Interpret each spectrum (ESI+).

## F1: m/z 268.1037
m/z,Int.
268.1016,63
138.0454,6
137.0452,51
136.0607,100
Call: Likely Adenosine, Nc1ncnc2c1ncn2C1OC(CO)C(O)C1O (C10H13N5O4, [M+H]+). Confidence 0.82. Retention 21 s.
Peak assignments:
268.1016 = C10H14N5O4+ precursor
137.0452 = C5H5N4O+
Chance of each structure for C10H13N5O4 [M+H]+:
Adenosine, Nc1ncnc2c1ncn2C1OC(CO)C(O)C1O: 0.82
none of these: 0.18

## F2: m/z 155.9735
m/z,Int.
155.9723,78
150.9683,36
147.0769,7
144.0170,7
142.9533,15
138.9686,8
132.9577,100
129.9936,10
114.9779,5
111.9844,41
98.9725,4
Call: Likely inorganic or metal-containing ion. Confidence 0.80. Retention 30 s.

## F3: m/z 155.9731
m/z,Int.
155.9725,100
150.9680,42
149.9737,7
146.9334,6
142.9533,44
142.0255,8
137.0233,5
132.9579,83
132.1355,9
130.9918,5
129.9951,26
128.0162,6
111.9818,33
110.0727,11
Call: Likely inorganic or metal-containing ion. Confidence 0.80. Retention 28 s.

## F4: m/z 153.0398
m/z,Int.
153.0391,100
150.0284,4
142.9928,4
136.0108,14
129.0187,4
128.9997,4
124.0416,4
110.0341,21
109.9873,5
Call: [M+H]+ of C5H4N4O2; best candidate, uncertain: Oxypurinol, O=c1nc2[nH][nH]cc-2c(=O)[nH]1. Retention 26 s.

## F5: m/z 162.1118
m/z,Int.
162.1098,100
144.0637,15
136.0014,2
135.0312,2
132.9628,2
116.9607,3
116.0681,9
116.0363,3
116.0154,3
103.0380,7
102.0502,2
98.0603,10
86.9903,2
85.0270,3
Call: Mass differences fit C3H9N to 103.0380. No confident formula. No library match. Retention 23 s.

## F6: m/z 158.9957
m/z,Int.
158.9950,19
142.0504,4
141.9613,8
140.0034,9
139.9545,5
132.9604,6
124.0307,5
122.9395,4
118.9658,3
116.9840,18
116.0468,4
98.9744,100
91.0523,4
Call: Likely inorganic or metal-containing ion. A better scan would help confirm this. Confidence 0.77. Retention 30 s.

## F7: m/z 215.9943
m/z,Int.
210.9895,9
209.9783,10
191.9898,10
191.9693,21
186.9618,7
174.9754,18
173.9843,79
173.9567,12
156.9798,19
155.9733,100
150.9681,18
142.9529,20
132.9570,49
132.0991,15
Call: Likely inorganic or metal-containing ion. Confidence 0.80. Retention 29 s.

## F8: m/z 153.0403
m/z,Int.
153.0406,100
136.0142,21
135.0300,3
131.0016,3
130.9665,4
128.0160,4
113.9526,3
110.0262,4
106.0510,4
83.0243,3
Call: [M+H]+ of C5H4N4O2; best candidate, uncertain: Oxypurinol, O=c1nc2[nH][nH]cc-2c(=O)[nH]1. Confidence 0.61. Retention 24 s.
Peak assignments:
153.0406 = C5H5N4O2+ precursor
135.0300 = C5H3N4O+ (H2O lost)
83.0243 = C3H3N2O+ (C2H2N2O lost)
Chance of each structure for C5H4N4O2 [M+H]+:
Oxypurinol, O=c1nc2[nH][nH]cc-2c(=O)[nH]1: 0.61
none of these: 0.39

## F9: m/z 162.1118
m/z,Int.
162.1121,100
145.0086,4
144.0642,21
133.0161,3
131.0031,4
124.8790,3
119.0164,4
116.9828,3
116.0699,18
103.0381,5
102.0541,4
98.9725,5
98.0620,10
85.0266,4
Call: The ion is C7H16NO3+. A better scan would help confirm this. Retention 25 s.

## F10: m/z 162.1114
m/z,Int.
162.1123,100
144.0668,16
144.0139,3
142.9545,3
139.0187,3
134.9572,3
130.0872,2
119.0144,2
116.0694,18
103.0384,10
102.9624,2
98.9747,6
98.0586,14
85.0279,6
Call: Best ion formula, uncertain: C7H16NO3+. A better scan would help confirm this. Confidence 0.81. Retention 23 s.
Peak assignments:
162.1123 = C7H16NO3+ precursor
130.0872 = C6H12NO2+ (CH4O lost)
116.0694 = C5H10NO2+ (C2H6O lost)
103.0384 = C4H7O3+ (C3H9N lost)
98.0586 = C5H8NO+ (C2H8O2 lost)
85.0279 = C4H5O2+ (C3H11NO lost)

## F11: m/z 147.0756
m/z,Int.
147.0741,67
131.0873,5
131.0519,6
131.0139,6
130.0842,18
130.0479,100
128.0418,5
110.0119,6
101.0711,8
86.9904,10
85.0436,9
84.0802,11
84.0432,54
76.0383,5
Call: Mass differences fit NH3 to 130.0479. No confident formula. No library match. Retention 24 s.

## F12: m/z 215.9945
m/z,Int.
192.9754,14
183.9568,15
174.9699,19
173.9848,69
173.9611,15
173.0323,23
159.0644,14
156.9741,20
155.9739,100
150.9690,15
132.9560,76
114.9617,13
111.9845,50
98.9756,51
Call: Likely inorganic or metal-containing ion. Confidence 0.80. Retention 26 s.

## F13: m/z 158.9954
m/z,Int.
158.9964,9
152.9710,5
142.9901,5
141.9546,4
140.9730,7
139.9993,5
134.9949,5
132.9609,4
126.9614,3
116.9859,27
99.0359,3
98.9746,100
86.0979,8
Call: Likely inorganic or metal-containing ion. Confidence 0.80. Retention 29 s.

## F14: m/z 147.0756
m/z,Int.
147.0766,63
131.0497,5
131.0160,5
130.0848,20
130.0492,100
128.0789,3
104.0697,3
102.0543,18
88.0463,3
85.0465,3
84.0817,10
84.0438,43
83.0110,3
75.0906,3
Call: Likely Glutamine, NC(=O)CCC(N)C(=O)O (C5H10N2O3, [M+H]+). Confidence 0.87. Retention 22 s.
Peak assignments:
147.0766 = C5H11N2O3+ precursor
130.0492 = C5H8NO3+ (NH3 lost)
102.0543 = C4H8NO2+ (CH3NO lost)
84.0438 = C4H6NO+ (CH5NO2 lost)
Chance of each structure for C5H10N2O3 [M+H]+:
Glutamine, NC(=O)CCC(N)C(=O)O: 0.87
none of these: 0.13

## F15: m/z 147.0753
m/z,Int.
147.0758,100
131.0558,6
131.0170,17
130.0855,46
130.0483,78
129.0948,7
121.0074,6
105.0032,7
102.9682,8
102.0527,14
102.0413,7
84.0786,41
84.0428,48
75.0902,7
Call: The ion is C5H11N2O3+. A better scan would help confirm this. Retention 25 s.

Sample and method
Organism or sample type: Mus musculus
Mass spectrometer: maXis
Preparation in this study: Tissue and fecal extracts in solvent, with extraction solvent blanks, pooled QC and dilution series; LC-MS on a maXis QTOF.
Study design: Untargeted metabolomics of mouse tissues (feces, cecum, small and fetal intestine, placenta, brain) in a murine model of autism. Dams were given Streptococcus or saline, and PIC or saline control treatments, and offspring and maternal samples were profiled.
Project: CalTech murine model autism study
